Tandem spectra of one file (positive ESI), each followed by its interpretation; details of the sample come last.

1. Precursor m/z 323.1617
Mz 96.081 | rel_int 242
Mz 107.050 | rel_int 267
Mz 124.076 | rel_int 2732 | label C7H10NO+
Mz 125.078 | rel_int 268
Mz 136.076 | rel_int 3361 | label C8H10NO+
Mz 137.077 | rel_int 353
Mz 138.089 | rel_int 154
Mz 164.071 | rel_int 9999 | label C9H10NO2+
Mz 165.073 | rel_int 784
Mz 182.081 | rel_int 1030 | label C9H12NO3+
Call: Ion formula probably C16H23N2O5+. Eluted at 188 s.

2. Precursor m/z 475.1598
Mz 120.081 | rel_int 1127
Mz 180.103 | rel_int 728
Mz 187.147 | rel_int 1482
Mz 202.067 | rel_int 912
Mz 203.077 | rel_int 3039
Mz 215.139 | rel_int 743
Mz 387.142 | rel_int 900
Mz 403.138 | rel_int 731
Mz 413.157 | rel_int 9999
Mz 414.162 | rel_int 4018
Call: Low-mass fragments fit 120.081 C8H10N+. No formula scored well. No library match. Eluted at 206 s.

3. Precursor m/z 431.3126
Mz 106.049 | rel_int 5004 | label C3H8NO3+
Mz 116.034 | rel_int 1788 | label C4H6NO3+
Mz 145.061 | rel_int 9999 | label C5H9N2O3+
Mz 163.072 | rel_int 2614
Mz 163.148 | rel_int 1077 | label C12H19+
Mz 233.227 | rel_int 1260 | label C17H29+
Mz 251.237 | rel_int 1243 | label C17H31O+
Mz 280.263 | rel_int 4162 | label C18H34NO+
Mz 298.273 | rel_int 1210 | label C18H36NO2+
Mz 395.292 | rel_int 1102 | label C22H39N2O4+ loss of 2 H2O
Call: [M+H]+ of C22H42N2O6; a weak lead is N-3-hydroxy-13-methyl-hexadecanoyl glycyl-serine, CC(C)CCCCCCCCCCCC(O)CC(=O)NCC(=O)NC(CO)C(=O)O or something close to it. Class: Carboxylic acids and derivatives. Eluted at 385 s.
Candidates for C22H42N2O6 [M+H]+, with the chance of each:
  0.64 N-3-hydroxy-13-methyl-hexadecanoyl glycyl-serine, CC(C)CCCCCCCCCCCC(O)CC(=O)NCC(=O)NC(CO)C(=O)O
  0.04 CCCCCCCCCCCCCCC(O)CC(=O)NCC(=O)NC(CO)C(=O)O (in silico)
  0.32 other

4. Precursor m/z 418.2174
Mz 130.066 | rel_int 9999 | label C9H8N+
Mz 131.069 | rel_int 1263
Mz 152.071 | rel_int 597 | label C8H10NO2+
Mz 229.136 | rel_int 3037
Mz 230.138 | rel_int 465
Mz 273.161 | rel_int 466
Mz 289.158 | rel_int 5888 | label C21H21O+
Mz 290.162 | rel_int 1172
Mz 301.158 | rel_int 3235 | label C22H21O+
Mz 302.161 | rel_int 667
Call: C25H28N3O3+; most likely C25H27N3O3 as [M+H]+. No structure assigned. Eluted at 325 s.

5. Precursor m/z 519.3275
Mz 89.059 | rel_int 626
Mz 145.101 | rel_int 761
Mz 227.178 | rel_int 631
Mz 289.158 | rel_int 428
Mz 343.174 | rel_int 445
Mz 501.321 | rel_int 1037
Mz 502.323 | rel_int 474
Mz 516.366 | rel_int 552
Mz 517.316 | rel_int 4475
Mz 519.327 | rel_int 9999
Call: Ion formula probably C28H48NaO7+. This scan alone may not settle the call. Eluted at 339 s.

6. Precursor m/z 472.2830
Mz 107.048 | rel_int 1247 | label C7H7O+
Mz 137.061 | rel_int 1793 | label C8H9O2+
Mz 205.134 | rel_int 1040 | label C12H17N2O+
Mz 206.119 | rel_int 9999 | label C12H16NO2+
Mz 207.122 | rel_int 1072
Mz 235.143 | rel_int 1577 | label C13H19N2O2+
Mz 236.129 | rel_int 7319
Mz 237.131 | rel_int 1456
Mz 277.193 | rel_int 1791 | label C21H25+
Mz 472.281 | rel_int 3772 | label C26H38N3O5+ (precursor)
Call: C26H38N3O5+; most likely C26H37N3O5 as [M+H]+. No structure assigned. This scan alone may not settle the call. Eluted at 190 s.
Candidates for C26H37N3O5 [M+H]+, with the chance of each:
  0.10 COc1cc(CCC(=O)NCCCN(CCCCN)C(=O)CCc2ccc(O)cc2)ccc1O (in silico)
  0.04 COc1cc(CCC(=O)N(CCCCN)CCCNC(=O)CCc2ccc(O)cc2)ccc1O (in silico)
  0.86 other

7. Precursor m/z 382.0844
Mz 95.084 | rel_int 1383 | label C7H11+
Mz 135.116 | rel_int 1278
Mz 147.115 | rel_int 1300 | label C11H15+
Mz 161.133 | rel_int 1355
Mz 189.162 | rel_int 1310
Mz 301.096 | rel_int 1987 | label C17H12F3N2+ (*c1ccc(-n2nc(C(F)(F)F)cc2-c2ccc(C)cc2)cc1)
Mz 302.103 | rel_int 1488
Mz 303.110 | rel_int 2583 | label C17H14F3N2+ (*c1ccc(-n2nc(C(F)(F)F)cc2-c2ccc(C)cc2)cc1)
Mz 362.078 | rel_int 6303 | label C17H14F2N3O2S+ loss of HF
Mz 382.084 | rel_int 9999 | label C17H15F3N3O2S+ (precursor)
Call: Likely celecoxib, Cc1ccc(-c2cc(C(F)(F)F)nn2-c2ccc(S(N)(=O)=O)cc2)cc1 (C17H14F3N3O2S, [M+H]+). Class: Azoles. Eluted at 359 s.
Candidates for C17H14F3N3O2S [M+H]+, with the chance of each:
  0.84 celecoxib, Cc1ccc(-c2cc(C(F)(F)F)nn2-c2ccc(S(N)(=O)=O)cc2)cc1
  0.03 Cc1cccc(-c2cc(C(F)(F)F)nn2-c2ccc(S(N)(=O)=O)cc2)c1
  0.13 other

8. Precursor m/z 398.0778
Mz 107.048 | rel_int 846 | label C7H7O+
Mz 223.096 | rel_int 836
Mz 289.100 | rel_int 804
Mz 318.063 | rel_int 767
Mz 319.103 | rel_int 1529 | label C17H14F3N2O+ loss of HNO2S
Mz 328.056 | rel_int 836
Mz 351.207 | rel_int 1799
Mz 378.070 | rel_int 5991 | label C17H14F2N3O3S+ loss of HF
Mz 379.079 | rel_int 1164
Mz 398.078 | rel_int 9999 | label C17H15F3N3O3S+ (precursor)
Call: [M+H]+ of C17H14F3N3O3S; best candidate, uncertain: Deracoxib, COc1ccc(-c2cc(C(F)F)nn2-c2ccc(S(N)(=O)=O)cc2)cc1F. Class: Azoles. Eluted at 295 s.
Candidates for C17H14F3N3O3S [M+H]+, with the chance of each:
  0.58 Deracoxib, COc1ccc(-c2cc(C(F)F)nn2-c2ccc(S(N)(=O)=O)cc2)cc1F
  0.42 other

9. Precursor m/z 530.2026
Mz 124.075 | rel_int 1305 | label C7H10NO+
Mz 152.060 | rel_int 1704
Mz 166.086 | rel_int 989
Mz 180.104 | rel_int 9999 | label C7H18NO2S+
Mz 181.108 | rel_int 1265
Mz 303.173 | rel_int 4748 | label C22H23O+
Mz 367.173 | rel_int 4218
Mz 368.176 | rel_int 1149
Mz 383.165 | rel_int 1689
Mz 411.161 | rel_int 2219
Call: Likely CC(=O)NC(CSC(CC#N)c1cc(C)c(Nc2ccnc(Nc3ccc(C#N)cc3)n2)c(C)c1)C(=O)O (C27H27N7O3S, [M+H]+). This scan alone may not settle the call. Eluted at 226 s.
Candidates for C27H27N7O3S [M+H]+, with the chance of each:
  0.71 CC(=O)NC(CSC(CC#N)c1cc(C)c(Nc2ccnc(Nc3ccc(C#N)cc3)n2)c(C)c1)C(=O)O
  0.29 other

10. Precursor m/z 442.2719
Mz 107.049 | rel_int 1121 | label C7H7O+
Mz 205.134 | rel_int 1799 | label C12H17N2O+
Mz 206.118 | rel_int 9999 | label C12H16NO2+
Mz 207.121 | rel_int 1371
Mz 220.134 | rel_int 724 | label C13H18NO2+
Mz 276.208 | rel_int 863
Mz 277.192 | rel_int 1295
Mz 294.218 | rel_int 780
Mz 425.245 | rel_int 652 | label C25H33N2O4+ loss of NH3
Mz 442.271 | rel_int 2274 | label C25H36N3O4+ (precursor)
Call: C25H36N3O4+; most likely C25H35N3O4 as [M+H]+. No structure assigned. Class: Phenols. Eluted at 183 s.
Candidates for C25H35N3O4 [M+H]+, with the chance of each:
  0.11 NCCCCN(CCCNC(=O)CCc1ccc(O)cc1)C(=O)CCc1ccc(O)cc1 (in silico)
  0.05 O=C(CCc1ccc(O)cc1)NCCCCNCCCNC(=O)CCc1ccc(O)cc1 (in silico)
  0.84 other

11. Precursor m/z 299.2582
Mz 71.085 | rel_int 3159 | label C5H11+
Mz 79.055 | rel_int 1692 | label C6H7+
Mz 81.069 | rel_int 6425 | label C6H9+
Mz 95.085 | rel_int 5869 | label C7H11+
Mz 97.100 | rel_int 2257 | label C7H13+
Mz 107.086 | rel_int 2214 | label C8H11+
Mz 109.100 | rel_int 4177 | label C8H13+
Mz 123.116 | rel_int 5820 | label C9H15+
Mz 133.101 | rel_int 2812 | label C10H13+
Mz 141.127 | rel_int 9999 | label C9H17O+
Call: [M+H]+ of C18H34O3; best candidate, uncertain: 10-Oxooctadecanoic acid, CCCCCCCCC(=O)CCCCCCCCC(=O)O. Eluted at 433 s.
Candidates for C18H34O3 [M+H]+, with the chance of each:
  0.65 10-Oxooctadecanoic acid, CCCCCCCCC(=O)CCCCCCCCC(=O)O
  0.35 other

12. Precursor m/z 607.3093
Mz 166.086 | rel_int 1326 | label C9H12NO2+
Mz 180.099 | rel_int 9999
Mz 181.103 | rel_int 1194
Mz 287.138 | rel_int 1936 | label C16H19N2O3+
Mz 299.136 | rel_int 1727
Mz 301.150 | rel_int 6137 | label C12H21N4O5+
Mz 302.155 | rel_int 1625
Mz 303.168 | rel_int 4030
Mz 304.171 | rel_int 1217
Mz 305.147 | rel_int 1891
Call: Ion formula probably C33H43N4O7+. Class: Tetrapyrroles and derivatives. Eluted at 286 s.

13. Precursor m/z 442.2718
Mz 107.050 | rel_int 1401 | label C7H7O+
Mz 147.044 | rel_int 1677 | label C9H7O2+
Mz 149.059 | rel_int 1021 | label C9H9O2+
Mz 206.119 | rel_int 9999 | label C12H16NO2+
Mz 207.120 | rel_int 1512
Mz 220.135 | rel_int 1176
Mz 277.193 | rel_int 1023 | label C21H25+
Mz 425.245 | rel_int 2612 | label C25H33N2O4+ loss of NH3
Mz 440.194 | rel_int 1116
Mz 442.272 | rel_int 3645 | label C25H36N3O4+ (precursor)
Call: C25H36N3O4+; most likely C25H35N3O4 as [M+H]+. No structure assigned. Class: Phenols. Eluted at 190 s.
Candidates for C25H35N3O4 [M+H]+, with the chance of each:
  0.11 NCCCCN(CCCNC(=O)CCc1ccc(O)cc1)C(=O)CCc1ccc(O)cc1 (in silico)
  0.05 O=C(CCc1ccc(O)cc1)NCCCCNCCCNC(=O)CCc1ccc(O)cc1 (in silico)
  0.84 other

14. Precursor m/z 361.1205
Mz 121.028 | rel_int 4279 | label C7H5O2+
Mz 122.031 | rel_int 305
Mz 138.994 | rel_int 9999 | label C7H4ClO+ (*C(=O)c1ccc(Cl)cc1)
Mz 139.997 | rel_int 704
Mz 140.991 | rel_int 2837
Mz 141.995 | rel_int 142
Mz 233.036 | rel_int 7206 | label C13H10ClO2+ (*Oc1ccc(C(=O)c2ccc(Cl)cc2)cc1)
Mz 234.040 | rel_int 879
Mz 235.033 | rel_int 2171
Mz 236.038 | rel_int 214
Call: Likely Fenofibrate, CC(C)OC(=O)C(C)(C)Oc1ccc(C(=O)c2ccc(Cl)cc2)cc1 (C20H21ClO4, [M+H]+). Class: Benzene and substituted derivatives. Eluted at 426 s.
Candidates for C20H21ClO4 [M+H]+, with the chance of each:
  0.86 Fenofibrate, CC(C)OC(=O)C(C)(C)Oc1ccc(C(=O)c2ccc(Cl)cc2)cc1
  0.06 propyl 2-[4-(4-chlorobenzoyl)phenoxy]-2-methylpropanoate, CCCOC(=O)C(C)(C)Oc1ccc(C(=O)c2ccc(Cl)cc2)cc1
  0.08 other

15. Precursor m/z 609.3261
Mz 124.074 | rel_int 611 | label C7H10NO+
Mz 164.070 | rel_int 335
Mz 180.101 | rel_int 9999 | label C10H14NO2+
Mz 181.105 | rel_int 1106
Mz 182.080 | rel_int 405 | label C9H12NO3+
Mz 287.137 | rel_int 336
Mz 301.154 | rel_int 774 | label C17H21N2O3+
Mz 303.169 | rel_int 4170 | label C17H23N2O3+
Mz 304.172 | rel_int 803
Mz 484.242 | rel_int 644 | label C26H34N3O6+
Call: C33H45N4O7+; most likely C33H44N4O7 as [M+H]+. No structure assigned. Class: Tetrapyrroles and derivatives. Eluted at 266 s.
Candidates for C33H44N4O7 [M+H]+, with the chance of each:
  0.30 CCC1=C(C)C(Cc2[nH]c(Cc3[nH]c(CC4NC(=O)C(C)=C4CCO)c(C)c3CCC(=O)O)c(CCC(=O)O)c2C)NC1=O
  0.04 CC=C1C(=O)NC(Cc2[nH]c(Cc3[nH]c(=CC4NC(=O)C(C)C4CC)c(=CO)c3CCC(=O)O)c(CCC(=O)O)c2C)C1C
  0.04 CCC1C(=O)NC(Cc2[nH]c(Cc3[nH]c(C=C4NC(=O)C(C)C4CC)c(C)c3CCC(=O)O)c(CCC(=O)O)c2C)C1=CO
  0.62 other

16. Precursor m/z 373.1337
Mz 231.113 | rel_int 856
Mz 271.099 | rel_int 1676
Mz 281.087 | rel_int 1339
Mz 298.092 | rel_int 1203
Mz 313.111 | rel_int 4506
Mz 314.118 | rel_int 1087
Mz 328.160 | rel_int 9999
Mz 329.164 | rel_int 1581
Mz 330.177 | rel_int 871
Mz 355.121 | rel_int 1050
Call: Mass differences fit H2O to 355.121, C2H4O2 to 313.111. No formula scored well. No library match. Eluted at 230 s.

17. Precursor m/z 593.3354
Mz 89.059 | rel_int 2235
Mz 102.067 | rel_int 1322
Mz 124.079 | rel_int 2023
Mz 133.086 | rel_int 3005
Mz 144.076 | rel_int 953 | label C5H10N3O2+
Mz 177.111 | rel_int 1731
Mz 180.102 | rel_int 9999 | label C10H14NO2+
Mz 181.105 | rel_int 1261
Mz 303.170 | rel_int 4638 | label C17H23N2O3+
Mz 343.165 | rel_int 1225
Call: [M+H]+ of C33H44N4O6; best candidate, uncertain: Urobilinogen, CCC1=C(C)C(Cc2[nH]c(Cc3[nH]c(CC4NC(=O)C(C)=C4CC)c(C)c3CCC(=O)O)c(CCC(=O)O)c2C)NC1=O. Class: Tetrapyrroles and derivatives. Eluted at 315 s.
Candidates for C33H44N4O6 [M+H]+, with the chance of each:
  0.57 Urobilinogen, CCC1=C(C)C(Cc2[nH]c(Cc3[nH]c(CC4NC(=O)C(C)=C4CC)c(C)c3CCC(=O)O)c(CCC(=O)O)c2C)NC1=O
  0.08 CCC1=C(C)C(Cc2[nH]c(Cc3[nH]c(CC4NC(=O)C(CC)=C4C)c(C)c3CCC(=O)O)c(CCC(=O)O)c2C)NC1=O
  0.35 other

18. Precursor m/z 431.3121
Mz 97.101 | rel_int 1162 | label C7H13+
Mz 106.049 | rel_int 6186 | label C3H8NO3+
Mz 116.034 | rel_int 2474 | label C4H6NO3+
Mz 145.060 | rel_int 9999 | label C5H9N2O3+
Mz 163.070 | rel_int 2341 | label C5H11N2O4+
Mz 187.071 | rel_int 1167 | label C7H11N2O4+
Mz 233.229 | rel_int 1387
Mz 251.236 | rel_int 5156 | label C17H31O+
Mz 252.243 | rel_int 1699
Mz 280.263 | rel_int 2301 | label C18H34NO+
Call: [M+H]+ of C22H42N2O6; a weak lead is N-3-hydroxy-13-methyl-hexadecanoyl glycyl-serine, CC(C)CCCCCCCCCCCC(O)CC(=O)NCC(=O)NC(CO)C(=O)O or something close to it. Class: Carboxylic acids and derivatives. Eluted at 391 s.
Candidates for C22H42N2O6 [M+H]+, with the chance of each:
  0.63 N-3-hydroxy-13-methyl-hexadecanoyl glycyl-serine, CC(C)CCCCCCCCCCCC(O)CC(=O)NCC(=O)NC(CO)C(=O)O
  0.04 CCCCCCCCCCCCCCC(O)CC(=O)NCC(=O)NC(CO)C(=O)O (in silico)
  0.33 other

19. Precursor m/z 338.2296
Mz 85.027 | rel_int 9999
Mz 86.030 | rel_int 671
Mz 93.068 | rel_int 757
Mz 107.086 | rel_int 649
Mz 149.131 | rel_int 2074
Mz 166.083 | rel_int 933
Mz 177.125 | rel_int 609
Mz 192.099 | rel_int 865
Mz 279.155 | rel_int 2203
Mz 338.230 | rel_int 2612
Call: Mass differences fit C3H9N to 279.155. Low-mass fragments fit 107.086 C8H11+. No formula scored well. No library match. Eluted at 267 s.

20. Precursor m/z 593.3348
Mz 89.059 | rel_int 395
Mz 124.076 | rel_int 760 | label C7H10NO+
Mz 133.086 | rel_int 409
Mz 180.102 | rel_int 9999 | label C10H14NO2+
Mz 181.105 | rel_int 1105
Mz 303.170 | rel_int 5288 | label C17H23N2O3+
Mz 304.173 | rel_int 972
Mz 343.166 | rel_int 1339
Mz 344.174 | rel_int 760 | label C22H22N3O+
Mz 468.248 | rel_int 822
Call: [M+H]+ of C33H44N4O6; best candidate, uncertain: Urobilinogen, CCC1=C(C)C(Cc2[nH]c(Cc3[nH]c(CC4NC(=O)C(C)=C4CC)c(C)c3CCC(=O)O)c(CCC(=O)O)c2C)NC1=O. Eluted at 317 s.
Candidates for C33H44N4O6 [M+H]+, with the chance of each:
  0.65 Urobilinogen, CCC1=C(C)C(Cc2[nH]c(Cc3[nH]c(CC4NC(=O)C(C)=C4CC)c(C)c3CCC(=O)O)c(CCC(=O)O)c2C)NC1=O
  0.06 CCC1=C(C)C(Cc2[nH]c(Cc3[nH]c(CC4NC(=O)C(CC)=C4C)c(C)c3CCC(=O)O)c(CCC(=O)O)c2C)NC1=O
  0.29 other

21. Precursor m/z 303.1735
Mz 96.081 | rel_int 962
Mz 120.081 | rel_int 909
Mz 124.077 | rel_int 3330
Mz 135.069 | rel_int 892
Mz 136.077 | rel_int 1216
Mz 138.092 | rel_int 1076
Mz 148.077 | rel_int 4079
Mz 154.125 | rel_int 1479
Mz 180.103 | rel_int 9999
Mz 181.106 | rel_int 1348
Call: Low-mass fragments fit 138.092 C8H12NO+, 96.081 C6H10N+. No formula scored well. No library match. Eluted at 226 s.

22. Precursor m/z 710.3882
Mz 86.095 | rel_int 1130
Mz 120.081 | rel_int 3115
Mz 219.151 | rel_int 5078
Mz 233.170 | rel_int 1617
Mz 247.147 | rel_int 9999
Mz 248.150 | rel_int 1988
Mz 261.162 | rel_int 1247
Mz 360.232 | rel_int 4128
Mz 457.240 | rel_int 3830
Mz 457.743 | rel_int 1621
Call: Low-mass fragments fit 120.081 C8H10N+, 86.095 C5H12N+. Ranked ion formulas (unconfirmed): C33H61NO13P+, score 0.25. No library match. Eluted at 221 s.

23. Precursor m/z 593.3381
Mz 124.077 | rel_int 806 | label C7H10NO+
Mz 133.086 | rel_int 420
Mz 177.113 | rel_int 295
Mz 180.103 | rel_int 9999 | label C10H14NO2+
Mz 181.106 | rel_int 1011
Mz 303.173 | rel_int 4899 | label C22H23O+
Mz 304.176 | rel_int 1058
Mz 343.168 | rel_int 1457 | label C24H23O2+
Mz 344.174 | rel_int 1092 | label C22H22N3O+
Mz 468.253 | rel_int 980 | label C31H34NO3+
Call: [M+H]+ of C33H44N4O6; best candidate, uncertain: Urobilinogen, CCC1=C(C)C(Cc2[nH]c(Cc3[nH]c(CC4NC(=O)C(C)=C4CC)c(C)c3CCC(=O)O)c(CCC(=O)O)c2C)NC1=O. Eluted at 313 s.
Candidates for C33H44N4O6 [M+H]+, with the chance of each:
  0.64 Urobilinogen, CCC1=C(C)C(Cc2[nH]c(Cc3[nH]c(CC4NC(=O)C(C)=C4CC)c(C)c3CCC(=O)O)c(CCC(=O)O)c2C)NC1=O
  0.06 CCC1=C(C)C(Cc2[nH]c(Cc3[nH]c(CC4NC(=O)C(CC)=C4C)c(C)c3CCC(=O)O)c(CCC(=O)O)c2C)NC1=O
  0.30 other

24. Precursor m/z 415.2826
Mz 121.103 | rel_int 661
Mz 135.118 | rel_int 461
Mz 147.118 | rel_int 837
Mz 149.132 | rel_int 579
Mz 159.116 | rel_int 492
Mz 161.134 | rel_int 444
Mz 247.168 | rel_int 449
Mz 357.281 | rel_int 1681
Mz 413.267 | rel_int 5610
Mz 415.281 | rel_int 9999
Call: Ion formula C24H40NaO4+; adduct and structure open. Eluted at 356 s.

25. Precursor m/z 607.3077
Mz 148.074 | rel_int 3056
Mz 166.084 | rel_int 9999
Mz 167.088 | rel_int 990
Mz 180.100 | rel_int 1299
Mz 273.157 | rel_int 1391
Mz 287.137 | rel_int 436 | label C16H19N2O3+
Mz 291.168 | rel_int 2119
Mz 292.170 | rel_int 402
Mz 357.141 | rel_int 513
Mz 482.222 | rel_int 576
Call: C33H43N4O7+; most likely C33H42N4O7 as [M+H]+. No structure assigned. Class: Tetrapyrroles and derivatives. Eluted at 284 s.

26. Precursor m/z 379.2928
Mz 147.078 | rel_int 4113
Mz 151.074 | rel_int 2805 | label C9H11O2+
Mz 161.094 | rel_int 2871
Mz 163.074 | rel_int 4807 | label C10H11O2+
Mz 175.073 | rel_int 3625
Mz 245.188 | rel_int 4113 | label C17H25O+
Mz 273.182 | rel_int 4458
Mz 344.255 | rel_int 9999 | label C22H34NO2+ loss of H2O + NH3
Mz 361.282 | rel_int 9213 | label C22H37N2O2+ loss of H2O
Mz 379.292 | rel_int 3496 | label C22H39N2O3+ (precursor)
Call: Ion formula probably C22H39N2O3+. Eluted at 287 s.

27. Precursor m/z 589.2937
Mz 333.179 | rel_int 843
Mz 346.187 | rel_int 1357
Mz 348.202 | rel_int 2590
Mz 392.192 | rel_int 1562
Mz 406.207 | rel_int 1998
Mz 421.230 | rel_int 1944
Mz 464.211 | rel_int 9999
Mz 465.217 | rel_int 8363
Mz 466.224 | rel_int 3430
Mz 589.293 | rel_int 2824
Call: Ranked ion formulas (unconfirmed): C31H45N2O7S+, score 0.21. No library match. Eluted at 276 s.

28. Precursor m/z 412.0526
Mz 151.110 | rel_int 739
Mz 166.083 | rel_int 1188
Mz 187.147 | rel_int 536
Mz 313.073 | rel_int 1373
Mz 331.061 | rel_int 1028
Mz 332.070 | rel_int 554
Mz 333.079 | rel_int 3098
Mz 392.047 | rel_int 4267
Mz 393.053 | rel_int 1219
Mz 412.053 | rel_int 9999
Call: Mass differences fit HF to 392.047. No formula scored well. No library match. Eluted at 281 s.

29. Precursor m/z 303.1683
Mz 124.073 | rel_int 1058
Mz 148.073 | rel_int 1296
Mz 166.085 | rel_int 1841 | label C9H12NO2+
Mz 180.102 | rel_int 1428 | label C10H14NO2+
Mz 215.115 | rel_int 2191
Mz 228.126 | rel_int 1276
Mz 230.138 | rel_int 1784
Mz 243.147 | rel_int 9999 | label C15H19N2O+ loss of C2H4O2
Mz 244.151 | rel_int 1749
Mz 303.167 | rel_int 1876 | label C17H23N2O3+ (precursor)
Call: [M+H]+ of C17H22N2O3; a weak lead is CCC1=C(C)C(=O)NC1=Cc1[nH]c(C)c(CCC(=O)O)c1C or something close to it. Eluted at 287 s.
Candidates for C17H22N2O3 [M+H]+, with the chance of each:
  0.29 CCC1=C(C)C(=O)NC1=Cc1[nH]c(C)c(CCC(=O)O)c1C
  0.05 CCC1=C(CC)C(=Cc2[nH]cc(CCC(=O)O)c2C)NC1=O
  0.04 CCC1=C(C)C(=O)NC1=Cc1cc(C)c(CCCC(=O)O)[nH]1
  0.62 other

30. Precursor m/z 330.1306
Mz 93.071 | rel_int 697
Mz 120.082 | rel_int 2116 | label C8H10N+
Mz 134.048 | rel_int 879
Mz 149.072 | rel_int 1645 | label C8H9N2O+
Mz 150.091 | rel_int 1803 | label C9H12NO+
Mz 176.106 | rel_int 9999 | label C11H14NO+
Mz 177.108 | rel_int 835
Mz 182.064 | rel_int 5307 | label C9H12NOS+
Mz 183.076 | rel_int 886
Mz 297.152 | rel_int 691
Call: [M+H]+ of C17H19N3O2S; a weak lead is Ufiprazole, COc1ccc2nc(SCc3ncc(C)c(OC)c3C)[nH]c2c1 or something close to it. This scan alone may not settle the call. Eluted at 223 s.
Candidates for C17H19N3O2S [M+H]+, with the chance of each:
  0.44 Ufiprazole, COc1ccc2nc(SCc3ncc(C)c(OC)c3C)[nH]c2c1
  0.56 other

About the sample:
Source: Homo sapiens
Instrument: maXis
Preparation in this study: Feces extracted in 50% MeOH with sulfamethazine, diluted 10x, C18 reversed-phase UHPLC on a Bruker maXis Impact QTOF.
Treatment: no buffer
Method: C18 RP-UHPLC, Bruker maXis Impact
Material: feces
Clinical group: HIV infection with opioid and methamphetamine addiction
Extract: 50% methanol
Project: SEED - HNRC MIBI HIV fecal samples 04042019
